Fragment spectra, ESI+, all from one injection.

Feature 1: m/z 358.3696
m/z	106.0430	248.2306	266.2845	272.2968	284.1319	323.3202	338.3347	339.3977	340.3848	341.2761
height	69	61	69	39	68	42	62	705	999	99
Best ion formula, uncertain: C22H48NO2+. RT 899 s.

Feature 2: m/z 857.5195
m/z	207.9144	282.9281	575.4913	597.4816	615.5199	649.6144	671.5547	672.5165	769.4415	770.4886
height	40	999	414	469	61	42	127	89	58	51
label	-	-	C33H67O7+	-	-	-	-	-	-	-
Best ion formula, uncertain: C43H79NaO13P+. This scan alone may not settle the call. (p = 0.75). RT 901 s.

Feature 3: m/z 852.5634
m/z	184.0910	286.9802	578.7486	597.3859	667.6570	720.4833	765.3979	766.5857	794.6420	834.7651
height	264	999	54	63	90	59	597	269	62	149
Best ion formula, uncertain: C43H83NO13P+. This ion alone may not settle the call. RT 907 s.

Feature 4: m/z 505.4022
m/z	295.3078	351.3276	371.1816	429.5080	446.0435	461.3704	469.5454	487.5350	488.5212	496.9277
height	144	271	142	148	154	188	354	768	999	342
Best ion formula, uncertain: C30H53N2O4+. This scan alone may not settle the call. Much of the strong signal is not assigned to this ion. RT 908 s.

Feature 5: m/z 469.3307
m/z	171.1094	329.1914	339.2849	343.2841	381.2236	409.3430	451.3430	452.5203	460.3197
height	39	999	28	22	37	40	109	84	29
Best ion formula, uncertain: C28H46NaO4+. This scan alone may not settle the call. Much of the strong signal is not assigned to this ion. RT 911 s.

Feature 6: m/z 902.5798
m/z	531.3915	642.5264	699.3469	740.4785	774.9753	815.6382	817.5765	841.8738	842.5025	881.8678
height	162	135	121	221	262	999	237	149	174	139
Best ion formula, uncertain: C47H85NO13P+. This scan alone may not settle the call. Much of the strong signal is not assigned to this ion. RT 913 s.

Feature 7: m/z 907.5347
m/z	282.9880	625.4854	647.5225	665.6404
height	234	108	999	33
Ion formula C47H81NaO13P+; adduct and structure open. This scan alone may not settle the call. RT 914 s.

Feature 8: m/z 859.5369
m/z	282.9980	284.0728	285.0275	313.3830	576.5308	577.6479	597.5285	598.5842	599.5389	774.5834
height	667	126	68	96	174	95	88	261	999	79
Best ion formula, uncertain: C45H80O13P+. This scan alone may not settle the call. RT 916 s.

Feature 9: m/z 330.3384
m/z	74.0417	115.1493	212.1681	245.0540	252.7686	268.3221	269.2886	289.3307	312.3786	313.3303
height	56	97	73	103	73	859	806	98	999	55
Best ion formula, uncertain: C20H44NO2+. This scan alone may not settle the call. Much of the strong signal is not assigned to this ion. RT 917 s.

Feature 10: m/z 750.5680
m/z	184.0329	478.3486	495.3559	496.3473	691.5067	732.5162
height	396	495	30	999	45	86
Best ion formula, uncertain: C40H81NO9P+. This scan alone may not settle the call. RT 920 s.

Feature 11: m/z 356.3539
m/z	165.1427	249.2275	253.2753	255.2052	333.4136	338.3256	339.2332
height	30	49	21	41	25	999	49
Ion formula C22H46NO2+; adduct and structure open. Much of the strong signal is not assigned to this ion. RT 922 s.

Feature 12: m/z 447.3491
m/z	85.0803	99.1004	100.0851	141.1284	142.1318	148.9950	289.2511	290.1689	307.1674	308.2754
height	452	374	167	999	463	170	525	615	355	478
Best ion formula, uncertain: C28H47O4+. Much of the strong signal is not assigned to this ion. RT 928 s.

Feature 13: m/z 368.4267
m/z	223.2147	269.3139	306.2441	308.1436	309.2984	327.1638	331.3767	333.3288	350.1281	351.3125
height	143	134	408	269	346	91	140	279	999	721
Best ion formula, uncertain: C25H54N+. Much of the strong signal is not assigned to this ion. RT 930 s.

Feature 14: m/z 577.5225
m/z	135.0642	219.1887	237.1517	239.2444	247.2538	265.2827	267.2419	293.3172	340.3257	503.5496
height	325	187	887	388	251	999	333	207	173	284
Best ion formula, uncertain: C37H69O4+. This scan alone may not settle the call. Much of the strong signal is not assigned to this ion. RT 932 s.

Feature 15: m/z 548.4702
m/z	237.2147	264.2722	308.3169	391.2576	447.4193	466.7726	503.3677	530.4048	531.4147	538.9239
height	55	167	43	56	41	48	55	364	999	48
Best ion formula, uncertain: C34H62NO4+. This scan alone may not settle the call. Much of the strong signal is not assigned to this ion. RT 935 s.

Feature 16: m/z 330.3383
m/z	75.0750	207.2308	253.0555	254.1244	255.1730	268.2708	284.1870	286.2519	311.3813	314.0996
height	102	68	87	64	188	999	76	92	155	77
Best ion formula, uncertain: C20H44NO2+. Much of the strong signal is not assigned to this ion. RT 937 s.

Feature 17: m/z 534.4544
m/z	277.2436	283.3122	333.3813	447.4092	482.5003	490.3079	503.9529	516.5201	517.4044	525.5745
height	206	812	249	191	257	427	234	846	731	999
Best ion formula, uncertain: C33H60NO4+. This scan alone may not settle the call. Much of the strong signal is not assigned to this ion. RT 938 s.

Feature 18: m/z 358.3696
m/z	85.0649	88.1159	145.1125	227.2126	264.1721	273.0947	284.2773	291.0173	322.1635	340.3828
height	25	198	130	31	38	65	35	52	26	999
Best ion formula, uncertain: C22H48NO2+. RT 940 s.

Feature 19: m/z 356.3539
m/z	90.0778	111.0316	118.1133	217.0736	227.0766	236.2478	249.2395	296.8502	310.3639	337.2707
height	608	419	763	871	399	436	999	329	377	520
Ion formula C22H46NO2+; adduct and structure open. Much of the strong signal is not assigned to this ion. RT 942 s.

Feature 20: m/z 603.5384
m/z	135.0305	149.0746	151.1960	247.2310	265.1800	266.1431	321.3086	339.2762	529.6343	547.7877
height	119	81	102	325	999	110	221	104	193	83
Ion formula C39H71O4+; adduct and structure open. This scan alone may not settle the call. Much of the strong signal is not assigned to this ion. RT 945 s.

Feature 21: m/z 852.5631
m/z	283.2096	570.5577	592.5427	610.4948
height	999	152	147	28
Best ion formula, uncertain: C43H83NO13P+. This scan alone may not settle the call. Much of the strong signal is not assigned to this ion. RT 949 s.

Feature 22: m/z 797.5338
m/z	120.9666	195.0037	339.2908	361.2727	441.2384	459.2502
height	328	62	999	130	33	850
label	-	C3H9NaO6P+	C21H39O3+	C21H38NaO3+	-	C21H41NaO7P+
Best ion formula, uncertain: C42H79NaO10P+. RT 955 s.

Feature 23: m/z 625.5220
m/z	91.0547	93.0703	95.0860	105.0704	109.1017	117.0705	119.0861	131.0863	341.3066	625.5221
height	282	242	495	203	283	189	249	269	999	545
label	C7H7+	C7H9+	C7H11+	C8H9+	C8H13+	C9H9+	C9H11+	C10H11+	C21H41O3+	C41H69O4+ precursor
Best ion formula, uncertain: C41H69O4+. RT 957 s.

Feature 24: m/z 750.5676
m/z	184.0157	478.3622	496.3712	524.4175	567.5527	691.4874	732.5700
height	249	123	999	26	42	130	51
Best ion formula, uncertain: C40H81NO9P+. This scan alone may not settle the call. RT 959 s.

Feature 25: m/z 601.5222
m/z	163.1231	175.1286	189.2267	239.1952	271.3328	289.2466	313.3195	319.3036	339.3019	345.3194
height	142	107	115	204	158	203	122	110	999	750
Ion formula C39H69O4+; adduct and structure open. This scan alone may not settle the call. Much of the strong signal is not assigned to this ion. RT 960 s.

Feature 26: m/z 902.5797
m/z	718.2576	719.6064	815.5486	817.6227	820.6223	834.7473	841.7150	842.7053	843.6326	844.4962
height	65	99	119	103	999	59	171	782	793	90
Best ion formula, uncertain: C47H85NO13P+. Much of the strong signal is not assigned to this ion. RT 962 s.

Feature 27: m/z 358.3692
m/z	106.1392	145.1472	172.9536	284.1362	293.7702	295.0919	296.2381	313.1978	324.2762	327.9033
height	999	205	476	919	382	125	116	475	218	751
Best ion formula, uncertain: C22H48NO2+. Much of the strong signal is not assigned to this ion. RT 969 s.

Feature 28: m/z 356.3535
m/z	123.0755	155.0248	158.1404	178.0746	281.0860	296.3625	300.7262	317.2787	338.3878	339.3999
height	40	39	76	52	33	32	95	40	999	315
Best ion formula, uncertain: C22H46NO2+. Much of the strong signal is not assigned to this ion. RT 970 s.

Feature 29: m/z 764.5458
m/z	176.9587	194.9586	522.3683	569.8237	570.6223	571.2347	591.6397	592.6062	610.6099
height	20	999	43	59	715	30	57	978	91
Best ion formula, uncertain: C40H79NO10P+. This scan alone may not settle the call. Much of the strong signal is not assigned to this ion. RT 971 s.

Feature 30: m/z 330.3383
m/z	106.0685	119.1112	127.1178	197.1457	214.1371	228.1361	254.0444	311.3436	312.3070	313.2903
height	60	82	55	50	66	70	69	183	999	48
Best ion formula, uncertain: C20H44NO2+. Much of the strong signal is not assigned to this ion. RT 975 s.

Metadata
Organism or sample type: Homo sapiens
Mass spectrometer: LTQ Orbitrap Velos
Study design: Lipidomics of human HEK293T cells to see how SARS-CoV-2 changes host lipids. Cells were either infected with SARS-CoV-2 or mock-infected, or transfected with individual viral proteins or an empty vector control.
Sample: time: 48 h; treatment: viral protein orf6 plasmid; material: cells; strain: HEK293T
Data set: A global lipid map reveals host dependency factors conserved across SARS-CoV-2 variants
